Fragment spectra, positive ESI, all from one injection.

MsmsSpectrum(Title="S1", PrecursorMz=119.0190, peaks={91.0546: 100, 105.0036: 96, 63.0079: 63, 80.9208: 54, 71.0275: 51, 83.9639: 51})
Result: Likely magnesium adduct ion: MgC2H7O4+. This scan alone may not settle the call. Estimated probability 0.73. Retention time: 303 s. CE 35.

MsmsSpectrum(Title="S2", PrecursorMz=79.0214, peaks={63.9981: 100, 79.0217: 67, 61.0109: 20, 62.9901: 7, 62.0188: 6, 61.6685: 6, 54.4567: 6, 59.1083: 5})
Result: [M+H]+ of C2H6OS: Dimethyl sulfoxide, C[S+](C)[O-]. Estimated probability 0.90. Retention time: 303 s. CE 35.
Peak formulas, by exact mass: 61.0109 C2H5S+ (loss of H2O); 62.9901 CH3OS+ (loss of CH4); 79.0217 C2H7OS+ (precursor)
Chance of each structure for C2H6OS [M+H]+: Dimethyl sulfoxide, C[S+](C)[O-]: 0.90; not listed: 0.10

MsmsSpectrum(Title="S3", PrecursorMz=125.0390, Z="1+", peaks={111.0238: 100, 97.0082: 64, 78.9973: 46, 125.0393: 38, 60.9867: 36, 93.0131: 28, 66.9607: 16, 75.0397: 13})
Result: Likely aluminium adduct ion: AlC2H10O4+. Estimated probability 0.86. Retention time: 303 s. CE 35.

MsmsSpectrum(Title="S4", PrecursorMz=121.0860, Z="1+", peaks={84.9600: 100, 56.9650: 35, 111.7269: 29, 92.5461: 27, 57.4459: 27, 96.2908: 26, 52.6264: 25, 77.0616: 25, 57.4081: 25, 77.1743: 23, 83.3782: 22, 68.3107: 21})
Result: Ion C5H13O3+, likely [M+H]+ of C5H12O3; structure open. Much of the strong signal is not assigned to this ion. The spectrum may be mixed. Retention time: 304 s. CE 35.

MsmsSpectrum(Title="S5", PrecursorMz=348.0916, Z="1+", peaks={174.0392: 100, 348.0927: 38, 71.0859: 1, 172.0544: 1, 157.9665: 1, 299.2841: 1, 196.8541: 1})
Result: Ion formula probably C12H15N5NaO6+. Another ion of the same compound would help confirm this. Estimated probability 0.85. Retention time: 306 s. CE 35.
Peak formulas, by exact mass: 174.0392 C5H5N5NaO+; 348.0927 C12H15N5NaO6+ (precursor)

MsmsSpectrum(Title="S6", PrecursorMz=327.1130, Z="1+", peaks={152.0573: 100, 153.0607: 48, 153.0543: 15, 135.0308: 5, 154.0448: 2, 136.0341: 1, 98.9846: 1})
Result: Ion formula probably C12H16N5O6+. What was isolated is the M+1 isotope of that ion. Estimated probability 0.85. Retention time: 307 s. CE 35.

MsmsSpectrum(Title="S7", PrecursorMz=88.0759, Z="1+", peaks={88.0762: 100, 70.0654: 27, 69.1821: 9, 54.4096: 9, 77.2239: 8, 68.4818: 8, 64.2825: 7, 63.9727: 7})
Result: The ion is C4H10NO+. This scan alone may not settle the call. Retention time: 307 s. CE 35.

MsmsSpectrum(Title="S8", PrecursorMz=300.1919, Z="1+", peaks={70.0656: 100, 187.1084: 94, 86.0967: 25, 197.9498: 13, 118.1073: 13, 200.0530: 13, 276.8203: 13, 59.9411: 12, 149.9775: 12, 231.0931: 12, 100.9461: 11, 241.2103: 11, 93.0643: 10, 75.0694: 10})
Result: Ion formula probably C14H26N3O4+. Estimated probability 0.77. Retention time: 307 s. CE 35.
Peak formulas, by exact mass: 70.0656 C4H8N+; 86.0967 C5H12N+; 187.1084 C8H15N2O3+
Chance of each structure for C14H25N3O4 [M+H]+: Ile-Pro-Ala, CCC(C)C(N)C(=O)N1CCCC1C(=O)NC(C)C(=O)O: 0.11; Leu-Pro-Ala, CC(C)CC(N)C(=O)N1CCCC1C(=O)NC(C)C(=O)O: 0.08; COC(=O)CNC(=O)C1CCCN1C(=O)C(N)CC(C)C (in silico): 0.03; not listed: 0.78

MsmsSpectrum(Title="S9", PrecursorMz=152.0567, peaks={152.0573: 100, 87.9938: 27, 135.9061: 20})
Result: The ion is C5H6N5O+. This scan alone may not settle the call. Retention time: 308 s. CE 35.

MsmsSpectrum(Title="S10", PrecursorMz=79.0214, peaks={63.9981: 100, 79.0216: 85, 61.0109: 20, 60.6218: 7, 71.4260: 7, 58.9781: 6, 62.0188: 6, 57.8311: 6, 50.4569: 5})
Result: [M+H]+ of C2H6OS: Dimethyl sulfoxide, C[S+](C)[O-]. Estimated probability 0.90. Retention time: 309 s. CE 35.
Peak formulas, by exact mass: 61.0109 C2H5S+ (loss of H2O); 79.0216 C2H7OS+ (precursor)
Chance of each structure for C2H6OS [M+H]+: Dimethyl sulfoxide, C[S+](C)[O-]: 0.90; not listed: 0.10

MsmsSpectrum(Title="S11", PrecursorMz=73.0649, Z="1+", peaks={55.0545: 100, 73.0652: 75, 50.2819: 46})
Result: The ion is C4H9O+. This scan alone may not settle the call. Estimated probability 0.97. Retention time: 309 s. CE 35.
Peak formulas, by exact mass: 55.0545 C4H7+ (loss of H2O); 73.0652 C4H9O+ (precursor)
Chance of each structure for C4H8O [M+H]+: 2-methylpropanal, CC(C)C=O: 0.13; Butanone, CCC(C)=O: 0.07; not listed: 0.80

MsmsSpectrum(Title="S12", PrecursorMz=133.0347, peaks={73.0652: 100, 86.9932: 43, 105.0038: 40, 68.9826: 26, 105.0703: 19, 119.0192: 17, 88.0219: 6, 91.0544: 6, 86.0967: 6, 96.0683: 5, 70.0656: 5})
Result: Likely magnesium adduct ion: MgC3H9O4+. Estimated probability 0.97. The spectrum may be mixed. Retention time: 310 s. CE 35.

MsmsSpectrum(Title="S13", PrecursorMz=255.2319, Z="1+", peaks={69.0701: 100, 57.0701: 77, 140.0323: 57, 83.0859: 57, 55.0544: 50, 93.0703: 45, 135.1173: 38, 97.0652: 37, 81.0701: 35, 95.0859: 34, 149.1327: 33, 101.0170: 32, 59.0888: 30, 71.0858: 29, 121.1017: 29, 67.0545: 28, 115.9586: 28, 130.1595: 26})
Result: Ion C16H31O2+, likely [M+H]+ of C16H30O2; structure open. Estimated probability 0.78. The spectrum may be mixed. Retention time: 311 s. CE 35.
Peak formulas, by exact mass: 55.0544 C4H7+; 57.0701 C4H9+; 67.0545 C5H7+; 69.0701 C5H9+; 71.0858 C5H11+; 81.0701 C6H9+; 83.0859 C6H11+; 93.0703 C7H9+; 95.0859 C7H11+; 97.0652 C6H9O+; 121.1017 C9H13+; 135.1173 C10H15+

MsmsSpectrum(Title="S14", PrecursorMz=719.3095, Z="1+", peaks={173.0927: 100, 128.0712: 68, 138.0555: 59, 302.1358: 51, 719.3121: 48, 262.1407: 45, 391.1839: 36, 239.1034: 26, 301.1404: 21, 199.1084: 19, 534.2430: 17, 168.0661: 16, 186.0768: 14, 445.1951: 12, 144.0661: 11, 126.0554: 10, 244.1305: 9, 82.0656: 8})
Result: Ion C29H47N6O15+, likely [M+H]+ of C29H46N6O15; structure open. Likely class: Carboxylic acids and derivatives. Estimated probability 0.83. Retention time: 311 s. CE 35.
Peak formulas, by exact mass: 82.0656 C5H8N+; 126.0554 C6H8NO2+; 128.0712 C6H10NO2+; 138.0555 C7H8NO2+; 144.0661 C6H10NO3+; 168.0661 C8H10NO3+; 173.0927 C7H13N2O3+; 186.0768 C8H12NO4+; 199.1084 C9H15N2O3+; 239.1034 C11H15N2O4+; 244.1305 C10H18N3O4+; 262.1407 C10H20N3O5+; 301.1404 C13H21N2O6+; 302.1358 C12H20N3O6+; 719.3121 C29H47N6O15+ (precursor)
Chance of each structure: CC(=O)NC1C(O)OC(CO)C(O)C1OC(C)C(=O)NC(C)C(=O)NC(CCC(=O)NC(CCCC(N)C(=O)O)C(=O)NC(C)C(=O)O)C(=O)O as [M+H-H2O]+: 0.06; CC(=O)NC1C2OCC(O2)C(O)C1OC(C)C(=O)NC(C)C(=O)NC(CCC(=O)NC(CCCC(N)C(=O)O)C(=O)NC(C)C(=O)O)C(=O)O as [M+H]+ (in silico): 0.06; CC(=O)NC1C2OCC(O2)C(O)C1OC(C)C(=O)NC(C)C(=O)NC(CCC(=O)O)C(=O)NC(CCCC(N)C(=O)O)C(=O)NC(C)C(=O)O as [M+H]+: 0.03; not listed: 0.85

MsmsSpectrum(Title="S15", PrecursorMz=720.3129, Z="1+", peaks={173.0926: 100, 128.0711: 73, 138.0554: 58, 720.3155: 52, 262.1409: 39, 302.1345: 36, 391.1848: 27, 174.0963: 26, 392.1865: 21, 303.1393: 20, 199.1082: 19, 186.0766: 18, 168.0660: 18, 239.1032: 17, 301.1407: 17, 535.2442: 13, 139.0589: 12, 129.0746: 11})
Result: Ion C29H47N6O15+, likely [M+H]+ of C29H46N6O15; structure open. What was isolated is the M+1 isotope of that ion. Estimated probability 0.77. Retention time: 312 s. CE 35.

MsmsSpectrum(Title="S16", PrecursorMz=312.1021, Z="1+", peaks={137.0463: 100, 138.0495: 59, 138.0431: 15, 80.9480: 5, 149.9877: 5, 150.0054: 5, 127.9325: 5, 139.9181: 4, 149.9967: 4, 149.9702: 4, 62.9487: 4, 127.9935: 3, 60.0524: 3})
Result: Ion C12H15N4O6+, likely [M+H]+ of C12H14N4O6; structure open. Likely class: Purine nucleosides. What was isolated is the M+1 isotope of that ion. Estimated probability 0.93. Retention time: 313 s. CE 35.

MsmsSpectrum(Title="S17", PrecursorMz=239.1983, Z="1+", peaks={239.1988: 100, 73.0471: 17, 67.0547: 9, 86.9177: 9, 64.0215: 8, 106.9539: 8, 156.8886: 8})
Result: The ion is C13H28NaO2+. Another ion of the same compound would help confirm this. Retention time: 313 s. CE 35.

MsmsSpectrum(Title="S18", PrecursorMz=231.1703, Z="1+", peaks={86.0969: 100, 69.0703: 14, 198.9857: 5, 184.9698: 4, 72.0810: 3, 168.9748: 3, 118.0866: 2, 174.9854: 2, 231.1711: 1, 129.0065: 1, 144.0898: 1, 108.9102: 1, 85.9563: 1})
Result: [M+H]+ of C11H22N2O3; a weak lead is H-Ile-Val-OH, CCC(C)C(N)C(=O)NC(C(=O)O)C(C)C or something close to it. Likely class: Carboxylic acids and derivatives. Estimated probability 0.52. Retention time: 313 s. CE 35.
Peak formulas, by exact mass: 69.0703 C5H9+; 86.0969 C5H12N+; 231.1711 C11H23N2O3+ (precursor)
Chance of each structure for C11H22N2O3 [M+H]+: H-Ile-Val-OH, CCC(C)C(N)C(=O)NC(C(=O)O)C(C)C: 0.52; Leucylvaline, CC(C)CC(N)C(=O)NC(C(=O)O)C(C)C: 0.06; not listed: 0.42

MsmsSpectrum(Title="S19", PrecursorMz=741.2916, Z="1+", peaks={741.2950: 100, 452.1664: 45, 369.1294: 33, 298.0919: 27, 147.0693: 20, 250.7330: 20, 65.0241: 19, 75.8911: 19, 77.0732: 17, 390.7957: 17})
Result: Ion C29H46N6NaO15+, likely [M+Na]+ of C29H46N6O15; structure open. Likely class: Carboxylic acids and derivatives. Another ion of the same compound would help confirm this. Estimated probability 0.77. Retention time: 314 s. CE 35.
Peak formulas, by exact mass: 65.0241 CH5O3+; 147.0693 C9H9NO+•; 452.1664 C18H27N3NaO9+; 741.2950 C29H46N6NaO15+ (precursor)

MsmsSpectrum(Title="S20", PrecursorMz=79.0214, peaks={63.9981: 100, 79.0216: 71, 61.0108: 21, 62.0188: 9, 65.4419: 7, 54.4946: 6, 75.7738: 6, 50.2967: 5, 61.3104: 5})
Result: [M+H]+ of C2H6OS: Dimethyl sulfoxide, C[S+](C)[O-]. Estimated probability 0.90. Retention time: 314 s. CE 35.
Peak formulas, by exact mass: 61.0108 C2H5S+ (loss of H2O); 79.0216 C2H7OS+ (precursor)
Chance of each structure for C2H6OS [M+H]+: Dimethyl sulfoxide, C[S+](C)[O-]: 0.90; not listed: 0.10

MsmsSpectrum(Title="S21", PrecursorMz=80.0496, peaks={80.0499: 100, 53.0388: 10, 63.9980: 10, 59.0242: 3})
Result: The ion is C5H6N+. Retention time: 314 s. CE 35.

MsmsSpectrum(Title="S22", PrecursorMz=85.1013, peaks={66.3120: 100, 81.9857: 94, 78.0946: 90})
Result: The ion is C6H13+. May be an in-source fragment. Much of the strong signal is not assigned to this ion. The spectrum may be mixed. Retention time: 314 s. CE 35.

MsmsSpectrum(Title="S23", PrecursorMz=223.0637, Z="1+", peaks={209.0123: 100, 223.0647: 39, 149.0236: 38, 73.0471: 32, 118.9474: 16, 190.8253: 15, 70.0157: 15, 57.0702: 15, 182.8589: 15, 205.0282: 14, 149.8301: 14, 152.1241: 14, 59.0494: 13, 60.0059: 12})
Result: Fragments with one fitting formula: 59.0494 C3H7O+, 57.0702 C4H9+. Retention time: 316 s. CE 35.

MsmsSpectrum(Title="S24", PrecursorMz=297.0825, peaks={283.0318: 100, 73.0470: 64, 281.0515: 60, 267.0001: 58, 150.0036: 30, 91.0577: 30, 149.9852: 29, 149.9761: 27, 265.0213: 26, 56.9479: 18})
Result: Likely iron adduct ion: FeC10H25O4S+. Estimated probability 0.68. The spectrum may be mixed. Retention time: 316 s. CE 35.

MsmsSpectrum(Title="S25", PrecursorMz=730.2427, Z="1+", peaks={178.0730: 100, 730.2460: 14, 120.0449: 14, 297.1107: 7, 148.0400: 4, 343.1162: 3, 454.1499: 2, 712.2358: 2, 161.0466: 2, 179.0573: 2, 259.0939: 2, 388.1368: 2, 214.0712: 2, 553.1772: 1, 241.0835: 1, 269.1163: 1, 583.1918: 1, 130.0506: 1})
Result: Ion formula probably C30H36N9O13+. Estimated probability 0.74. Retention time: 317 s. CE 35.
Peak formulas, by exact mass: 120.0449 C7H6NO+; 148.0400 C8H6NO2+; 178.0730 C7H8N5O+; 297.1107 C14H13N6O2+; 730.2460 C30H36N9O13+ (precursor)

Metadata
Sample origin: Vibrio cholerae
Acquired on: Thermo Fusion Orbitrap
This injection: method: rp pos; strain: N16961 background; material: bacterial cells; sample source: Bacterial origin; factor: mutanat
Study: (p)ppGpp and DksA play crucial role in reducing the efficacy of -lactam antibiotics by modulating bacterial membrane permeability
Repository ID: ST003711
